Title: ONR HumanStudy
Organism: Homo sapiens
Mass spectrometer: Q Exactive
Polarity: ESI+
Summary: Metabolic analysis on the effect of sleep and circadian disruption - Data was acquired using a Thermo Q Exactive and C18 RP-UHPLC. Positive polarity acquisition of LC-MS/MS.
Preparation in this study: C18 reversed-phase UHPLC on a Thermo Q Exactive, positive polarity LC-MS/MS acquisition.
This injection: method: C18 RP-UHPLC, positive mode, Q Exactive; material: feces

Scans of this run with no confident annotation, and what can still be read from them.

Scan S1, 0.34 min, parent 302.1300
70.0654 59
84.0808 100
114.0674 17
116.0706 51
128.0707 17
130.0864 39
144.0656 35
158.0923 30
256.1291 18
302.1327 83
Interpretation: Low-mass fragments fit 84.0808 C5H10N+, 70.0654 C4H8N+. Often a marker: 84.0808 (lysine or pipecolate immonium), 70.0654 (proline immonium); isomers are possible. No formula scored well. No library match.

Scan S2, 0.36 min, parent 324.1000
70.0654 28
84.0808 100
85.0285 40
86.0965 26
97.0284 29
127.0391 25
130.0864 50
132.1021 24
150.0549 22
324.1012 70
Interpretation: Low-mass fragments fit 86.0965 C5H12N+, 85.0285 C4H5O2+, 84.0808 C5H10N+, 70.0654 C4H8N+. Often a marker: 86.0965 (leucine or isoleucine immonium), 84.0808 (lysine or pipecolate immonium), 70.0654 (proline immonium); isomers are possible. Ranked ion formulas (unconfirmed): C14H18N3O4S+ (score 0.13, explains 88%). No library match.

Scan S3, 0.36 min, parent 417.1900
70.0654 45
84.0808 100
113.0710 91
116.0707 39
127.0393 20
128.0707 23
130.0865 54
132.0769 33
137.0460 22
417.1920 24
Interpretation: Low-mass fragments fit 116.0707 C5H10NO2+, 113.0710 C5H9N2O+, 84.0808 C5H10N+, 70.0654 C4H8N+. Often a marker: 84.0808 (lysine or pipecolate immonium), 70.0654 (proline immonium); isomers are possible. No formula scored well. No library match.

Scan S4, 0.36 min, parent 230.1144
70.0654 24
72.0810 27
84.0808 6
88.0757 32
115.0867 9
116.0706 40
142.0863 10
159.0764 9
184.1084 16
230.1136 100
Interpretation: Best ion formula, uncertain: C9H16N3O4+. The call may need more than this one scan.
Peak formulas, by exact mass: 70.0654 C4H8N+ | 72.0810 C4H10N+ | 84.0808 C5H10N+ | 88.0757 C4H10NO+ | 115.0867 C5H11N2O+ | 116.0706 C5H10NO2+ | 142.0863 C7H12NO2+ loss of C2H4N2O2 | 159.0764 C6H11N2O3+ loss of C3H5NO | 184.1084 C8H14N3O2+ loss of CH2O2 | 230.1136 C9H16N3O4+ precursor

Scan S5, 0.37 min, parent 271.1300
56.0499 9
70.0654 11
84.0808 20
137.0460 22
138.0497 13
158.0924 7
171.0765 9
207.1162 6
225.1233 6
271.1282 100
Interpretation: Losses from the precursor: CH2O2 to 225.1233. Low-mass fragments fit 84.0808 C5H10N+, 70.0654 C4H8N+, 56.0499 C3H6N+. Often a marker: 84.0808 (lysine or pipecolate immonium), 70.0654 (proline immonium); isomers are possible. No formula scored well. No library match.

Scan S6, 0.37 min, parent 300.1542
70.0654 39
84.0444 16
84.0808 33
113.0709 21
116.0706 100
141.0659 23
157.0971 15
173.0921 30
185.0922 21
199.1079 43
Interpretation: C13H22N3O5+; most likely C13H21N3O5 as [M+H]+. No structure assigned. Likely class: Carboxylic acids and derivatives.
Possible structures (probability): Thr-Thr-Pro, CC(O)C(N)C(=O)NC(C(=O)N1CCCC1C(=O)O)C(C)O as [M+H-H2O]+ 15% | CC=C(N)C(=O)NC(C(=O)N1CCCC1C(=O)O)C(C)O as [M+H]+ (in silico) 4% | other 81%
Peak formulas, by exact mass: 70.0654 C4H8N+ | 84.0444 C4H6NO+ | 84.0808 C5H10N+ | 113.0709 C5H9N2O+ | 116.0706 C5H10NO2+ | 141.0659 C6H9N2O2+ | 157.0971 C7H13N2O2+ | 173.0921 C7H13N2O3+ | 185.0922 C8H13N2O3+ | 199.1079 C9H15N2O3+

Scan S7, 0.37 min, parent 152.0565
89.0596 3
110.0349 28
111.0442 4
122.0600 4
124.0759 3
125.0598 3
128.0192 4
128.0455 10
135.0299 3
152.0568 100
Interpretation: Composition C5H6N5O+; not identified further. This scan alone may not settle the call.
Peak formulas, by exact mass: 110.0349 C4H4N3O+ loss of CH2N2 | 135.0299 C5H3N4O+ loss of NH3 | 152.0568 C5H6N5O+ precursor

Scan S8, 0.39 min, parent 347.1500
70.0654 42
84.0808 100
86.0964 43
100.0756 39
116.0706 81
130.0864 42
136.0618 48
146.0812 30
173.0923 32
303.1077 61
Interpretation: Low-mass fragments fit 146.0812 C6H12NO3+, 116.0706 C5H10NO2+, 86.0964 C5H12N+, 84.0808 C5H10N+, 70.0654 C4H8N+. Often a marker: 86.0964 (leucine or isoleucine immonium), 84.0808 (lysine or pipecolate immonium), 70.0654 (proline immonium); isomers are possible. No formula scored well. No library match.

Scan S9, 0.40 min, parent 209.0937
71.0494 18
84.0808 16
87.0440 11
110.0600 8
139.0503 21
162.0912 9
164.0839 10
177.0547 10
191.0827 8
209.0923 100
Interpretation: Losses from the precursor: H2O to 191.0827. Low-mass fragments fit 87.0440 C4H7O2+, 84.0808 C5H10N+. Often a marker: 84.0808 (lysine or pipecolate immonium); isomers are possible. No formula scored well. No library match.

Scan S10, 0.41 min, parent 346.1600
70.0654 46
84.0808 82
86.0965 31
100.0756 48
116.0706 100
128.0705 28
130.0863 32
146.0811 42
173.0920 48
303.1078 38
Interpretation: Best ion formula, uncertain: C14H24N3O7+.
Possible structures for C14H23N3O7 [M+H]+ (probability): Glu-Thr-Pro, CC(O)C(NC(=O)C(N)CCC(=O)O)C(=O)N1CCCC1C(=O)O 29% | other 71%
Peak formulas, by exact mass: 70.0654 C4H8N+ | 84.0808 C5H10N+ | 86.0965 C5H12N+ | 100.0756 C5H10NO+ | 116.0706 C5H10NO2+ | 128.0705 C6H10NO2+ | 130.0863 C6H12NO2+ | 146.0811 C6H12NO3+ | 173.0920 C7H13N2O3+ | 303.1078 C11H17N3O7+•

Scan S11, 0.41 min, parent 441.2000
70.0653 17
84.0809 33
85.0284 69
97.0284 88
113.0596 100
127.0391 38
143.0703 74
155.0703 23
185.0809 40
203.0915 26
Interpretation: Low-mass fragments fit 85.0284 C4H5O2+, 84.0809 C5H10N+, 70.0653 C4H8N+. Often a marker: 84.0809 (lysine or pipecolate immonium), 70.0653 (proline immonium); isomers are possible. Ranked ion formulas (unconfirmed): C24H29N2O6+ (score 0.09, explains 97%). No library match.

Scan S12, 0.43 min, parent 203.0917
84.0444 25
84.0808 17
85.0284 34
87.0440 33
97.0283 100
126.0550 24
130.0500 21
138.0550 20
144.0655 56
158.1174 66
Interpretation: Low-mass fragments fit 144.0655 C6H10NO3+, 130.0500 C5H8NO3+, 87.0440 C4H7O2+, 85.0284 C4H5O2+, 84.0808 C5H10N+, 84.0444 C4H6NO+. Often a marker: 84.0808 (lysine or pipecolate immonium), 84.0444 (glutamate or glutamine fragment); isomers are possible. No formula scored well. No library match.

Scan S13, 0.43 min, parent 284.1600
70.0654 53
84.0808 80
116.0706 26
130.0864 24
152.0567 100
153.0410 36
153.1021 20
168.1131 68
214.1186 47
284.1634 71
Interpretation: Low-mass fragments fit 116.0706 C5H10NO2+, 84.0808 C5H10N+, 70.0654 C4H8N+. Often a marker: 84.0808 (lysine or pipecolate immonium), 70.0654 (proline immonium); isomers are possible. No formula scored well. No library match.

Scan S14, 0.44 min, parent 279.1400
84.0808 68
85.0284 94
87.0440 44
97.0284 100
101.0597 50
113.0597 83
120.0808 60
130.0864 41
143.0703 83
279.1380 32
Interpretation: Low-mass fragments fit 87.0440 C4H7O2+, 85.0284 C4H5O2+. No formula scored well. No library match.

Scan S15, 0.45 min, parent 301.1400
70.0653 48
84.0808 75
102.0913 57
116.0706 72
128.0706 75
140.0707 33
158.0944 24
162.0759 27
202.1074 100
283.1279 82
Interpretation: Best ion formula, uncertain: C13H21N2O6+.
Peak formulas, by exact mass: 70.0653 C4H8N+ | 84.0808 C5H10N+ | 102.0913 C5H12NO+ | 116.0706 C5H10NO2+ | 128.0706 C6H10NO2+ | 140.0707 C7H10NO2+ | 162.0759 C6H12NO4+ | 202.1074 C9H16NO4+ loss of C4H5NO2 | 283.1279 C13H19N2O5+ loss of H2O

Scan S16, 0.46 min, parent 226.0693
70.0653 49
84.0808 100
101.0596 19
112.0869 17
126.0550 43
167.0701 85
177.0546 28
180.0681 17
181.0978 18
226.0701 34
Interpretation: Best ion formula, uncertain: C10H12NO5+. This scan alone may not settle the call.

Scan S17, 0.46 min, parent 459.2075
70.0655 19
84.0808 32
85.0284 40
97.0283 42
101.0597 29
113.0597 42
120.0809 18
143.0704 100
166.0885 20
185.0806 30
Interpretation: Low-mass fragments fit 120.0809 C8H10N+, 85.0284 C4H5O2+, 84.0808 C5H10N+, 70.0655 C4H8N+. Often a marker: 120.0809 (phenylalanine immonium), 84.0808 (lysine or pipecolate immonium), 70.0655 (proline immonium); isomers are possible. No formula scored well. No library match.

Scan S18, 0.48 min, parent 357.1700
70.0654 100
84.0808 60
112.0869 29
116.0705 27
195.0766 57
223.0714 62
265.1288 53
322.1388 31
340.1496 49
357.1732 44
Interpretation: Low-mass fragments fit 116.0705 C5H10NO2+, 84.0808 C5H10N+, 70.0654 C4H8N+. Often a marker: 84.0808 (lysine or pipecolate immonium), 70.0654 (proline immonium); isomers are possible. No formula scored well. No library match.

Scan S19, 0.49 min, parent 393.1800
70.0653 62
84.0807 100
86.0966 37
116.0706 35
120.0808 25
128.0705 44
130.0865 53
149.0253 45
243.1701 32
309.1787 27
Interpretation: Low-mass fragments fit 120.0808 C8H10N+, 116.0706 C5H10NO2+, 86.0966 C5H12N+, 84.0807 C5H10N+, 70.0653 C4H8N+. Often a marker: 120.0808 (phenylalanine immonium), 86.0966 (leucine or isoleucine immonium), 84.0807 (lysine or pipecolate immonium); isomers are possible. No formula scored well. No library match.

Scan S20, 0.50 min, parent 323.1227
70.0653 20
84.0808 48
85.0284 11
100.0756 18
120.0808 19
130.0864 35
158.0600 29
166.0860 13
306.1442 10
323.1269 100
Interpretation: Low-mass fragments fit 120.0808 C8H10N+, 85.0284 C4H5O2+, 84.0808 C5H10N+, 70.0653 C4H8N+. Often a marker: 120.0808 (phenylalanine immonium), 84.0808 (lysine or pipecolate immonium), 70.0653 (proline immonium); isomers are possible. Ranked ion formulas (unconfirmed): C15H19N2O6+ (score 0.29, explains 77%). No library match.

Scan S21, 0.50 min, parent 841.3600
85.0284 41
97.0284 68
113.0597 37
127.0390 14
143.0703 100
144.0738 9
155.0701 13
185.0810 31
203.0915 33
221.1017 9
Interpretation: Low-mass fragments fit 85.0284 C4H5O2+. No formula scored well. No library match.

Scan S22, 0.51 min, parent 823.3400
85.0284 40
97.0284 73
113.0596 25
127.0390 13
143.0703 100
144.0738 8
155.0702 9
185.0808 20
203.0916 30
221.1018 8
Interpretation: Low-mass fragments fit 85.0284 C4H5O2+. No formula scored well. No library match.

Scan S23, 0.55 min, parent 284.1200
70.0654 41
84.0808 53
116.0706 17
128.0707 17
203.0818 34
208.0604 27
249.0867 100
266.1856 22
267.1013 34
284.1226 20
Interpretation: Low-mass fragments fit 116.0706 C5H10NO2+, 84.0808 C5H10N+, 70.0654 C4H8N+. Often a marker: 84.0808 (lysine or pipecolate immonium), 70.0654 (proline immonium); isomers are possible. No formula scored well. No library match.

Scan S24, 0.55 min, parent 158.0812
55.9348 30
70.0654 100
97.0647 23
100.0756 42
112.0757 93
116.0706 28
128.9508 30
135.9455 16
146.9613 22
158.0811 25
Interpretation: Tentatively N-acetylproline, CC(=O)N1CCCC1C(=O)O (C7H11NO3, [M+H]+).
Possible structures for C7H11NO3 [M+H]+ (probability): N-acetylproline, CC(=O)N1CCCC1C(=O)O 70% | other 30%
Peak formulas, by exact mass: 70.0654 C4H8N+ loss of C3H4O3 | 97.0647 C6H9O+ loss of CH3NO2 | 100.0756 C5H10NO+ loss of C2H2O2 | 112.0757 C6H10NO+ loss of CH2O2 | 116.0706 C5H10NO2+ loss of C2H2O | 158.0811 C7H12NO3+ precursor

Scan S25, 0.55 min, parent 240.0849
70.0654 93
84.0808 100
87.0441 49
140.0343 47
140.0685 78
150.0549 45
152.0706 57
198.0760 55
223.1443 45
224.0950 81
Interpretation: Low-mass fragments fit 140.0343 C6H6NO3+, 87.0441 C4H7O2+, 84.0808 C5H10N+, 70.0654 C4H8N+. Often a marker: 84.0808 (lysine or pipecolate immonium), 70.0654 (proline immonium); isomers are possible. No formula scored well. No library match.

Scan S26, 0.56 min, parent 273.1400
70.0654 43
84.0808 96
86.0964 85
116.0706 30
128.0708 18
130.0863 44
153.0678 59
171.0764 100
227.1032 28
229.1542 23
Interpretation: Low-mass fragments fit 84.0808 C5H10N+, 70.0654 C4H8N+. Often a marker: 84.0808 (lysine or pipecolate immonium), 70.0654 (proline immonium); isomers are possible. No formula scored well. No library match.

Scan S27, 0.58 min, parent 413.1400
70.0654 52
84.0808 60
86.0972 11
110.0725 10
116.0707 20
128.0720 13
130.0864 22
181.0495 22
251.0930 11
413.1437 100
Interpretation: Low-mass fragments fit 116.0707 C5H10NO2+, 86.0972 C5H12N+, 84.0808 C5H10N+, 70.0654 C4H8N+. Often a marker: 86.0972 (leucine or isoleucine immonium), 84.0808 (lysine or pipecolate immonium), 70.0654 (proline immonium); isomers are possible. Ranked ion formulas (unconfirmed): C14H25N2O12+ (score 0.37, explains 89%). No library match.

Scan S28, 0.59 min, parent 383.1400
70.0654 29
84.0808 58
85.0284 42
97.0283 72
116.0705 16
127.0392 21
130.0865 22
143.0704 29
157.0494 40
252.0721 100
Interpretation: Low-mass fragments fit 116.0705 C5H10NO2+, 85.0284 C4H5O2+, 84.0808 C5H10N+, 70.0654 C4H8N+. Often a marker: 84.0808 (lysine or pipecolate immonium), 70.0654 (proline immonium); isomers are possible. No formula scored well. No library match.

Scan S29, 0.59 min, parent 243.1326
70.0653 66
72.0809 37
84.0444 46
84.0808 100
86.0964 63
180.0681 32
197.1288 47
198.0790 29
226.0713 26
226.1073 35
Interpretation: Losses from the precursor: NH3 to 226.1073. Ranked ion formulas (unconfirmed): C11H19N2O4+ (score 0.84, explains 78%). The first would be C11H18N2O4 as [M+H]+. Assuming C11H19N2O4+: peaks explained: 226.1073 C11H16NO4+, 197.1288 C10H17N2O2+, 86.0964 C5H12N+, 84.0808 C5H10N+, 84.0444 C4H6NO+, 72.0809 C4H10N+, 70.0653 C4H8N+. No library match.

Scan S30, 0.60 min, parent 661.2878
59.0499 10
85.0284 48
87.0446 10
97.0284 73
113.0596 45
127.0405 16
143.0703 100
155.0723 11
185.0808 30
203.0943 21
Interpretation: Best ion formula, uncertain: C27H49O18+.
Peak formulas, by exact mass: 59.0499 C3H7O+ | 85.0284 C4H5O2+ | 87.0446 C4H7O2+ | 97.0284 C5H5O2+ | 113.0596 C6H9O2+ | 143.0703 C7H11O3+ | 185.0808 C9H13O4+
